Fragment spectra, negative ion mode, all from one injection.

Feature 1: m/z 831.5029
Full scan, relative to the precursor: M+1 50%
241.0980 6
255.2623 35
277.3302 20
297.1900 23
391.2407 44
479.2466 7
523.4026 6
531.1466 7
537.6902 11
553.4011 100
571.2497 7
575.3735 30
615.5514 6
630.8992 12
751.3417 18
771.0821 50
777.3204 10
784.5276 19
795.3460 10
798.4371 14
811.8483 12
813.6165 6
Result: Ion formula probably C43H76O13P-. RT = 93.3 min CE 35.

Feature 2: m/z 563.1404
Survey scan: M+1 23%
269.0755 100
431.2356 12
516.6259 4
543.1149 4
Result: Ion formula probably C26H27O14-. Much of the strong signal is not assigned to this ion. RT = 93.9 min CE 35.

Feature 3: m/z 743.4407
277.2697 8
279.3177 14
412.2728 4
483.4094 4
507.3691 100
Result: Ion formula probably C40H69ClO8P-. This ion alone may not settle the call. RT = 95.0 min CE 35.

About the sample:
Listed for the study as a whole: Petroselinum crispum, blank sample
Mass spectrometer: LTQ-FT (Thermo Fisher Scientific)
Sample: treatment: greenhouse grown, 15N labeled; cultivar: Paramount; tissue: shoot; organism: Petroselinum crispum
Study: LC-MS analysis of parsley
